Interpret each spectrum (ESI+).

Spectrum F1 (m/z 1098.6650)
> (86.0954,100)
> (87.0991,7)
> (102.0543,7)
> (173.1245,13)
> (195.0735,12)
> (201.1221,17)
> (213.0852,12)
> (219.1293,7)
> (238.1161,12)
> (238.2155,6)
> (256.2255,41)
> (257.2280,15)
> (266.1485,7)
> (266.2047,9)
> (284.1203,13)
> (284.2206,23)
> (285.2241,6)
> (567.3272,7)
Low-mass fragments fit 102.0543 C4H8NO2+, 86.0954 C5H12N+. Possible markers: 86.0954 (leucine or isoleucine immonium). Formula: undetermined. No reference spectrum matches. Retention 2.4 min.

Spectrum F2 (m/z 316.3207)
> (56.0471,17)
> (56.0558,11)
> (57.0694,54) C4H9+
> (58.0637,13) C3H8N+
> (70.0635,100) C4H8N+
> (71.0694,17)
> (79.0510,14)
> (89.0793,4)
> (106.0854,14) C4H12NO2+
> (254.3063,5)
> (294.3690,16)
> (303.7144,2)
[M+H]+ of C19H41NO2; a weak lead is 2-[2-hydroxyethyl(pentadecyl)amino]ethanol, CCCCCCCCCCCCCCCN(CCO)CCO or something close to it. Likely class: Organonitrogen compounds. A better scan would help confirm this. Confidence 0.51. Retention 2.4 min.
Ranked candidates for C19H41NO2 [M+H]+: 2-[2-hydroxyethyl(pentadecyl)amino]ethanol, CCCCCCCCCCCCCCCN(CCO)CCO 51%; not listed 49%

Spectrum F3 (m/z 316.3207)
> (55.0540,7) C4H7+
> (57.0698,100) C4H9+
> (58.0742,6)
> (59.0642,30)
> (68.0464,9)
> (69.0499,6)
> (70.0629,15)
> (79.0504,17)
The ion is C19H42NO2+. Likely class: Organonitrogen compounds. A better scan would help confirm this. Confidence 0.98. Retention 2.4 min.

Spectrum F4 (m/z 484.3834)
> (55.0539,14) C4H7+
> (57.0694,100) C4H9+
> (58.0726,9)
> (59.0479,2)
> (69.0666,3)
> (71.0855,16) C5H11+
> (72.0874,2)
> (85.0988,4)
> (87.0424,3)
> (89.0580,16) C4H9O2+
> (90.0615,4)
> (97.0263,5)
> (125.0895,4)
> (130.0569,3)
> (145.0854,3)
> (221.1039,3)
> (249.0622,2)
Likely formula C24H50O8 ([M+NH4]+, ion C24H54NO8+). Likely class: Organooxygen compounds. Confidence 0.90. Retention 2.4 min.
Ranked candidates for C24H50O8 [M+NH4]+: CCCCCCCCCCOCCOCCOCCOCCOCCOCCOCCO 50%; CC(C)CCCCCCCOCCOCCOCCOCCOCCOCCOCCO 5%; CCCCCCCCOCCOCCOCCOCCOCCOCCOCCOCC 4%; not listed 41%

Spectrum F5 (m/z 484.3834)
> (55.0523,10)
> (57.0692,100) C4H9+
> (58.0721,5)
> (71.0872,9)
> (73.0269,3)
> (79.0503,5)
> (85.1021,3)
> (89.0581,17) C4H9O2+
> (91.0513,7)
> (150.1314,3)
> (205.8644,4)
> (323.1159,4)
> (382.2198,3)
[M+NH4]+ of C24H50O8; a weak lead is CCCCCCCCCCOCCOCCOCCOCCOCCOCCOCCO or something close to it. Likely class: Organooxygen compounds. A better scan would help confirm this. Confidence 0.54. Retention 2.4 min.
Ranked candidates for C24H50O8 [M+NH4]+: CCCCCCCCCCOCCOCCOCCOCCOCCOCCOCCO 54%; CC(C)CCCCCCCOCCOCCOCCOCCOCCOCCOCCO 3%; not listed 43%

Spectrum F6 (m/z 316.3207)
> (53.0375,11) C4H5+
> (56.0500,2)
> (57.0691,100) C4H9+
> (70.0646,83) C4H8N+
> (71.0655,7)
> (88.0730,19)
> (147.1380,17) C8H19O2+
[M+H]+ of C19H41NO2; a weak lead is 2-[2-hydroxyethyl(pentadecyl)amino]ethanol, CCCCCCCCCCCCCCCN(CCO)CCO or something close to it. Likely class: Organonitrogen compounds. Confidence 0.53. Retention 2.4 min.
Ranked candidates for C19H41NO2 [M+H]+: 2-[2-hydroxyethyl(pentadecyl)amino]ethanol, CCCCCCCCCCCCCCCN(CCO)CCO 53%; not listed 47%

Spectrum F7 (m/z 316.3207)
> (55.0527,19) C4H7+
> (57.0686,100) C4H9+
> (58.0660,25) C3H8N+
> (68.0473,21)
> (70.0637,73) C4H8N+
> (71.0668,25)
> (146.0954,21)
> (213.1120,3)
[M+H]+ of C19H41NO2; a weak lead is 2-[2-hydroxyethyl(pentadecyl)amino]ethanol, CCCCCCCCCCCCCCCN(CCO)CCO or something close to it. Likely class: Organonitrogen compounds. Confidence 0.53. Retention 2.4 min.
Ranked candidates for C19H41NO2 [M+H]+: 2-[2-hydroxyethyl(pentadecyl)amino]ethanol, CCCCCCCCCCCCCCCN(CCO)CCO 53%; not listed 47%

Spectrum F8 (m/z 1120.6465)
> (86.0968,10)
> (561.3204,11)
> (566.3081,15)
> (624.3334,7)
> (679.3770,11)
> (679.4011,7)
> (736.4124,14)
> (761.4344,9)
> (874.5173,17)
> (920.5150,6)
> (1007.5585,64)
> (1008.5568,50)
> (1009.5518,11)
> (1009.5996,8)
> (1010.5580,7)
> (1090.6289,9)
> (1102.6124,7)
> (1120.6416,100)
Mass differences fit CH2O to 1090.6289. Low-mass fragments fit 86.0968 C5H12N+. Possible markers: 86.0968 (leucine or isoleucine immonium). Formula: undetermined. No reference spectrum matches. Retention 2.5 min.

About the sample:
Source: Antarctic bacteria
Instrument: Agilent QTOF
Treatment: lipopolysaccharide (LPS)
Medium: CGA
Study: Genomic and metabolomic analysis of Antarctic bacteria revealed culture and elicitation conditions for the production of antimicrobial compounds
